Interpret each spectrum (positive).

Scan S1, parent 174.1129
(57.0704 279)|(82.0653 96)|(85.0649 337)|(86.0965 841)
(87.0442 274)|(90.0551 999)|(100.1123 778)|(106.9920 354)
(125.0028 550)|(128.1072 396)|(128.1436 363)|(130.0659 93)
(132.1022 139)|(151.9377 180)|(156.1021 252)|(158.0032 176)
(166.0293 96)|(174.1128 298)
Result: Likely formula C8H15NO3 ([M+H]+, ion C8H16NO3+). It comes off at 135 s.
Fragment ions: 57.0704 C4H9+; 82.0653 C5H8N+ (C3H8O3 lost); 85.0649 C5H9O+ (C3H7NO2 lost); 86.0965 C5H12N+ (C3H4O3 lost); 87.0442 C4H7O2+ (C4H9NO lost); 90.0551 C3H8NO2+ (C5H8O lost); 100.1123 C6H14N+ (C2H2O3 lost); 128.1072 C7H14NO+ (CH2O2 lost); 132.1022 C6H14NO2+ (C2H2O lost); 156.1021 C8H14NO2+ (H2O lost); 174.1128 C8H16NO3+ (precursor)

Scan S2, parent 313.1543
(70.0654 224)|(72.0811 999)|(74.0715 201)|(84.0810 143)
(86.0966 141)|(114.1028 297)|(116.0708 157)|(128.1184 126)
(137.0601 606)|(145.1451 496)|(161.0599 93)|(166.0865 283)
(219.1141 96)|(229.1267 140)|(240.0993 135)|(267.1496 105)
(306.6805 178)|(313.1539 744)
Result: Likely formula C18H20N2O3 ([M+H]+, ion C18H21N2O3+). A better scan would help confirm this. It comes off at 148 s.
Possible structures for C18H20N2O3 [M+H]+ (probability): Phe-Phe, NC(Cc1ccccc1)C(=O)NC(Cc1ccccc1)C(=O)O 0.21; other 0.79
Fragment ions: 70.0654 C4H8N+; 72.0811 C4H10N+; 84.0810 C5H10N+; 86.0966 C5H12N+; 116.0708 C5H10NO2+; 137.0601 C8H9O2+; 161.0599 C10H9O2+; 166.0865 C9H12NO2+; 219.1141 C12H15N2O2+ (C6H6O lost); 267.1496 C17H19N2O+ (CH2O2 lost); 313.1539 C18H21N2O3+ (precursor)

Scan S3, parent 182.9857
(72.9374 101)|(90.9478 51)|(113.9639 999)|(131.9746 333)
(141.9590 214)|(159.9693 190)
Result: Reads as inorganic or metal-containing ion. It comes off at 121 s.

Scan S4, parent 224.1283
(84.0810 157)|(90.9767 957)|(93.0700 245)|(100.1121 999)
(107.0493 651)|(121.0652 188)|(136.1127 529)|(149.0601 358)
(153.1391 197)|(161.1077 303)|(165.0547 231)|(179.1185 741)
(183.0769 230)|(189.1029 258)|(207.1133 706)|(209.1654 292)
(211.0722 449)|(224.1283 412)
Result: The ion is C12H18NO3+. It comes off at 129 s.

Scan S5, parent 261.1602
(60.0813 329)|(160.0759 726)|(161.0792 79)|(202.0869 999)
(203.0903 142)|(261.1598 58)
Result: Likely COC(=O)C(Cc1c[nH]c2ccccc12)[N+](C)(C)C (C15H21N2O2, [M]+). Likely class: Carboxylic acids and derivatives. It comes off at 150 s.
Possible structures for C15H21N2O2 [M]+ (probability): COC(=O)C(Cc1c[nH]c2ccccc12)[N+](C)(C)C 0.72; other 0.28
Fragment ions: 60.0813 C3H10N+ protonated trimethylamine; 160.0759 C10H10NO+; 202.0869 C12H12NO2+ from *C(Cc1c[nH]c2ccccc12)C(=O)OC; 261.1598 C15H21N2O2+ (precursor)

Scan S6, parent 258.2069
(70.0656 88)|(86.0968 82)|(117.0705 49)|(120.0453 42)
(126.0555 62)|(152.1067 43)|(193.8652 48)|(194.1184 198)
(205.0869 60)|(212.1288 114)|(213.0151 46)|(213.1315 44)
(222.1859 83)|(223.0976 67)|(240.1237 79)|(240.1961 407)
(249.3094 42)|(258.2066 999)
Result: Tentative composition C14H28NO3+. It comes off at 151 s.

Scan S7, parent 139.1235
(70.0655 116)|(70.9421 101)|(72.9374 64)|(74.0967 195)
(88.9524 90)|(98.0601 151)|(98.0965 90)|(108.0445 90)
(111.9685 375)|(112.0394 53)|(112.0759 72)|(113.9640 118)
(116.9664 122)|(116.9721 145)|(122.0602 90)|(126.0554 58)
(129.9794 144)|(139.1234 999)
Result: Tentative composition C8H15N2+. May be an in-source fragment. It comes off at 131 s.

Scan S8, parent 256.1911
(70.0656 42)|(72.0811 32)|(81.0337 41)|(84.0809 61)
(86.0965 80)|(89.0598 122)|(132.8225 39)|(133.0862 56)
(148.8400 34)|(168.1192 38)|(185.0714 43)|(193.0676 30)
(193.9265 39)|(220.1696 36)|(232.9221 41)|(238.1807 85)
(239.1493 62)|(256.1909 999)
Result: Tentative composition C14H26NO3+. It comes off at 130 s.
Fragment ions: 70.0656 C4H8N+; 72.0811 C4H10N+; 81.0337 C5H5O+; 84.0809 C5H10N+; 86.0965 C5H12N+; 220.1696 C14H22NO+ (2 H2O lost); 238.1807 C14H24NO2+ (H2O lost); 256.1909 C14H26NO3+ (precursor)

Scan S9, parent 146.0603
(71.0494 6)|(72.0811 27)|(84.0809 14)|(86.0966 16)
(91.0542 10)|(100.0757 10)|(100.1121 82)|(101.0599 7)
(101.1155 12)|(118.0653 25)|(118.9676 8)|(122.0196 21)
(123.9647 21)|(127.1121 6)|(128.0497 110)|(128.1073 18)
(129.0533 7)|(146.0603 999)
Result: The ion is C9H8NO+. A better scan would help confirm this. It comes off at 144 s.

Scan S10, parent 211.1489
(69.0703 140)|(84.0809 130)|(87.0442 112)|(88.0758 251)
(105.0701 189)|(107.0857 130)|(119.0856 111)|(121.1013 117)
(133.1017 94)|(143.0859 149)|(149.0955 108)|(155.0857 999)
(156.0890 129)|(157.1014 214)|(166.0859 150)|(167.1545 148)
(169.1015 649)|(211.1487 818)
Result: Losses from the precursor: C3H6 to 169.1015, C4H8 to 155.0857, C5H8 to 143.0859. Low-mass fragments fit 169.1015 C13H13+, 157.1014 C12H13+, 155.0857 C12H11+, 143.0859 C11H11+, 133.1017 C10H13+, 119.0856 C9H11+, 107.0857 C8H11+, 105.0701 C8H9+. It comes off at 132 s.

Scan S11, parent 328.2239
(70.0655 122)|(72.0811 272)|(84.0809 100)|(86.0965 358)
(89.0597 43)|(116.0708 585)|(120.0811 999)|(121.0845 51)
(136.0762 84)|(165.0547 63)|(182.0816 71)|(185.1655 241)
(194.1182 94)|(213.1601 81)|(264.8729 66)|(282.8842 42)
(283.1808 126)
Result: Tentatively Leu-Val-Pro, CC(C)CC(N)C(=O)NC(C(=O)N1CCCC1C(=O)O)C(C)C or a related isomer (C16H29N3O4, [M+H]+). Likely class: Carboxylic acids and derivatives. It comes off at 129 s.
Possible structures for C16H29N3O4 [M+H]+ (probability): Val-Ile-Pro, CCC(C)C(NC(=O)C(N)C(C)C)C(=O)N1CCCC1C(=O)O 0.15; Val-Leu-Pro, CC(C)CC(NC(=O)C(N)C(C)C)C(=O)N1CCCC1C(=O)O 0.14; Leu-Val-Pro, CC(C)CC(N)C(=O)NC(C(=O)N1CCCC1C(=O)O)C(C)C 0.08; Ile-Val-Pro, CCC(C)C(N)C(=O)NC(C(=O)N1CCCC1C(=O)O)C(C)C 0.05; other 0.58
Fragment ions: 70.0655 C4H8N+; 72.0811 C4H10N+; 84.0809 C5H10N+; 86.0965 C5H12N+; 116.0708 C5H10NO2+; 120.0811 C8H10N+; 136.0762 C8H10NO+; 165.0547 C9H9O3+; 182.0816 C9H12NO3+; 185.1655 C10H21N2O+; 194.1182 C11H16NO2+; 213.1601 C11H21N2O2+

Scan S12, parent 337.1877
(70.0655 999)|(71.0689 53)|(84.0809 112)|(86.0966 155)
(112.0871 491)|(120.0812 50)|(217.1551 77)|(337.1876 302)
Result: [M+H]+ of C18H26ClN3O; best candidate, uncertain: Hydroxychloroquine, CCN(CCO)CCCC(C)Nc1ccnc2cc(Cl)ccc12. What was isolated is the M+1 isotope of that ion. It comes off at 134 s.

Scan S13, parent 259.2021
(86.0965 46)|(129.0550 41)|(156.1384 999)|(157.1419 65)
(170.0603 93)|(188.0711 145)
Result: Tentative composition C13H27N2O3+. It comes off at 122 s.
Possible structures for C13H26N2O3 [M+H]+ (probability): 2-[3-(hexanoylamino)propyl-dimethylazaniumyl]acetate, CCCCCC(=O)NCCC[N+](C)(C)CC(=O)[O-] 0.51; other 0.49
Fragment ions: 86.0965 C5H12N+; 129.0550 C6H9O3+; 156.1384 C9H18NO+

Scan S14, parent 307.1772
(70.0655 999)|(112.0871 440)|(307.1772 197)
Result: Candidate ion formulas, none certain: C15H23N4O3+ 0.69. Top candidate: [M+H]+ of C15H22N4O3. If C15H23N4O3+: fragments: 112.0871 C5H10N3+, 70.0655 C4H8N+. It comes off at 125 s.

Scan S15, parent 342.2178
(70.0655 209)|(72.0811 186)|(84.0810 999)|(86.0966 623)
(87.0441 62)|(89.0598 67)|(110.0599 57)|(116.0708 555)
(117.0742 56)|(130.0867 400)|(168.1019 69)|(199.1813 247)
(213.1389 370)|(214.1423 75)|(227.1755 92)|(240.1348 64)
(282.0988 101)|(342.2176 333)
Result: Candidate ion formulas, none certain: C20H28N3O2+ 0.64. Top candidate: [M+H]+ of C20H27N3O2. If C20H28N3O2+: fragment formulas: 227.1755 C12H23N2O2+, 213.1389 C14H17N2+, 199.1813 C11H23N2O+, 168.1019 C9H14NO2+, 130.0867 C6H12NO2+, 116.0708 C5H10NO2+, 110.0599 C6H8NO+, 87.0441 C4H7O2+, 86.0966 C5H12N+, 84.0810 C5H10N+, 72.0811 C4H10N+, 70.0655 C4H8N+. It comes off at 148 s.

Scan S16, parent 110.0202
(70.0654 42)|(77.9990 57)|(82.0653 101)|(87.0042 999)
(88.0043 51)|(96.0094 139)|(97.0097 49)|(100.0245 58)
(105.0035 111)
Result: Likely magnesium adduct ion: MgC2H4N3O+. It comes off at 147 s.

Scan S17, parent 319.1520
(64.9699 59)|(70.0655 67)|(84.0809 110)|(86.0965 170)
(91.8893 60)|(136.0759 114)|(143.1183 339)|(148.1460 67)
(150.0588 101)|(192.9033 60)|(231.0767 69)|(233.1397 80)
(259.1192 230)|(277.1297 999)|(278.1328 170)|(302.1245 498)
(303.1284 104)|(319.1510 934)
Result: Tentative composition C14H19N6O3+. A better scan would help confirm this. It comes off at 122 s.
Fragment ions: 70.0655 C4H8N+; 84.0809 C5H10N+; 86.0965 C5H12N+; 136.0759 C8H10NO+; 143.1183 C7H15N2O+; 231.0767 C12H11N2O3+ (C2H8N4 lost); 233.1397 C12H17N4O+ (C2H2N2O2 lost); 259.1192 C13H15N4O2+ (CH4N2O lost); 277.1297 C13H17N4O3+ (CH2N2 lost); 302.1245 C14H16N5O3+ (NH3 lost); 319.1510 C14H19N6O3+ (precursor)

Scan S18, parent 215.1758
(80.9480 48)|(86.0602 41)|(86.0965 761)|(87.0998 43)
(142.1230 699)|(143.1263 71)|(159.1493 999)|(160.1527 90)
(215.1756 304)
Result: Likely N-[5-(propanoylamino)pentyl]propanamide, CCC(=O)NCCCCCNC(=O)CC (C11H22N2O2, [M+H]+). It comes off at 130 s.
Possible structures for C11H22N2O2 [M+H]+ (probability): N-[5-(propanoylamino)pentyl]propanamide, CCC(=O)NCCCCCNC(=O)CC 0.74; other 0.26
Fragment ions: 86.0602 C4H8NO+ from *CNC(=O)CC; 86.0965 C5H12N+; 142.1230 C8H16NO+ from *CCCCCNC(=O)CC; 159.1493 C8H19N2O+ from *NCCCCCNC(=O)CC; 215.1756 C11H23N2O2+ (precursor)

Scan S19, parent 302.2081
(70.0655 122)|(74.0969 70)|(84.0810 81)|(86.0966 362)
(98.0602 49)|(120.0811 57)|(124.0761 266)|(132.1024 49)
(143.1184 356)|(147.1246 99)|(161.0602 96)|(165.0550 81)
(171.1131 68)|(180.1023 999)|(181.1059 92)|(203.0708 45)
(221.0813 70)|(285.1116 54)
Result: Likely formula C14H27N3O4 ([M+H]+, ion C14H28N3O4+). It comes off at 153 s.
Possible structures for C14H27N3O4 [M+H]+ (probability): Gly-Ile-Ile, CCC(C)C(NC(=O)C(NC(=O)CN)C(C)CC)C(=O)O 0.07; Gly-Leu-Ile, CCC(C)C(NC(=O)C(CC(C)C)NC(=O)CN)C(=O)O 0.04; Gly-Ile-Leu, CCC(C)C(NC(=O)CN)C(=O)NC(CC(C)C)C(=O)O 0.03; other 0.86
Fragment ions: 70.0655 C4H8N+; 74.0969 C4H12N+; 84.0810 C5H10N+; 86.0966 C5H12N+; 98.0602 C5H8NO+; 120.0811 C8H10N+; 124.0761 C7H10NO+; 132.1024 C6H14NO2+; 143.1184 C7H15N2O+; 161.0602 C10H9O2+; 165.0550 C9H9O3+; 171.1131 C8H15N2O2+

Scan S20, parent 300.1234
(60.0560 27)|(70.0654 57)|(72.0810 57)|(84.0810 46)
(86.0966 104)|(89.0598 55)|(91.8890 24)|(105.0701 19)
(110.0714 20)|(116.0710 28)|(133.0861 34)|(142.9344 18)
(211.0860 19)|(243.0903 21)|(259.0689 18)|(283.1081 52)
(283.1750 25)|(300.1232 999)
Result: Tentative composition C17H18NO4+. It comes off at 136 s.

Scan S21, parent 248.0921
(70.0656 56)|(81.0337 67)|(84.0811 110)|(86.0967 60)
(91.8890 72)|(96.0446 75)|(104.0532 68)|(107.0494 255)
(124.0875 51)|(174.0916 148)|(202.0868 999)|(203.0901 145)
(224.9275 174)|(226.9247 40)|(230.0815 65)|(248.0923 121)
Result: Tentative composition C13H14NO4+. It comes off at 133 s.
Fragment ions: 70.0656 C4H8N+; 81.0337 C5H5O+; 84.0811 C5H10N+; 96.0446 C5H6NO+; 107.0494 C7H7O+; 174.0916 C11H12NO+ (C2H2O3 lost); 202.0868 C12H12NO2+ (CH2O2 lost); 230.0815 C13H12NO3+ (H2O lost); 248.0923 C13H14NO4+ (precursor)

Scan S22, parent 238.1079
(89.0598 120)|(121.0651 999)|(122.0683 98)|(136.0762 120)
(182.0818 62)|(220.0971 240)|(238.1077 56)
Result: Likely 4-[2-(4-hydroxyphenyl)ethylamino]-4-oxobutanoic acid, O=C(O)CCC(=O)NCCc1ccc(O)cc1 (C12H15NO4, [M+H]+). It comes off at 126 s.
Possible structures for C12H15NO4 [M+H]+ (probability): 4-[2-(4-hydroxyphenyl)ethylamino]-4-oxobutanoic acid, O=C(O)CCC(=O)NCCc1ccc(O)cc1 0.75; other 0.25
Fragment ions: 89.0598 C4H9O2+; 121.0651 C8H9O+ from *CCc1ccc(O)cc1; 136.0762 C8H10NO+ from *NCCc1ccc(O)cc1; 182.0818 C9H12NO3+ (C3H4O lost); 220.0971 C12H14NO3+ (H2O lost); 238.1077 C12H16NO4+ (precursor)

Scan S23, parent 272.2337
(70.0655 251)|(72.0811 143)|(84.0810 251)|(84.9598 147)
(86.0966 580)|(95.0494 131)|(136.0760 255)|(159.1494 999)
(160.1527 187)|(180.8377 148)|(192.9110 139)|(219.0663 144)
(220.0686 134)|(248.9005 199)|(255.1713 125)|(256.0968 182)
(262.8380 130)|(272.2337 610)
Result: Low-mass fragments fit 159.1494 C8H19N2O+, 86.0966 C5H12N+, 84.0810 C5H10N+, 72.0811 C4H10N+, 70.0655 C4H8N+. Candidate ion formulas, none certain: C14H30N3O2+ 0.13. It comes off at 138 s.

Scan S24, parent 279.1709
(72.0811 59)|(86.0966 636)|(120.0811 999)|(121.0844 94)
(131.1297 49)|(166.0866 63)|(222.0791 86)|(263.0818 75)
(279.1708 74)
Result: Tentatively H-Leu-Phe-OH, CC(C)CC(N)C(=O)NC(Cc1ccccc1)C(=O)O or a related isomer (C15H22N2O3, [M+H]+). Likely class: Carboxylic acids and derivatives. It comes off at 154 s.
Possible structures for C15H22N2O3 [M+H]+ (probability): H-Leu-Phe-OH, CC(C)CC(N)C(=O)NC(Cc1ccccc1)C(=O)O 0.50; H-Ile-Phe, CCC(C)C(N)C(=O)NC(Cc1ccccc1)C(=O)O 0.06; other 0.44
Fragment ions: 72.0811 C4H10N+; 86.0966 C5H12N+; 120.0811 C8H10N+; 166.0866 C9H12NO2+; 279.1708 C15H23N2O3+ (precursor)

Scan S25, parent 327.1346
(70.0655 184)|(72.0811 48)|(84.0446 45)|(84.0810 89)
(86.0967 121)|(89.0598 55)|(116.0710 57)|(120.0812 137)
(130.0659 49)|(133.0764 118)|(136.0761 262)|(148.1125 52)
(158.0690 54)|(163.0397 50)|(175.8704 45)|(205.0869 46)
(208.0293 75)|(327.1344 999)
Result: Tentative composition C18H19N2O4+. A better scan would help confirm this. It comes off at 143 s.
Fragment ions: 70.0655 C4H8N+; 72.0811 C4H10N+; 84.0446 C4H6NO+; 84.0810 C5H10N+; 86.0967 C5H12N+; 116.0710 C5H10NO2+; 120.0812 C8H10N+; 130.0659 C9H8N+; 133.0764 C8H9N2+; 136.0761 C8H10NO+; 148.1125 C10H14N+; 163.0397 C9H7O3+; 205.0869 C12H13O3+; 327.1344 C18H19N2O4+ (precursor)

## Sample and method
Species: Homo sapiens
MS platform: Q Exactive
Preparation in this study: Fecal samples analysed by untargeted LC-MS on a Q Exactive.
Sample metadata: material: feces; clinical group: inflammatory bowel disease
Project: IBD Stool Samples Metabolomics
Accession: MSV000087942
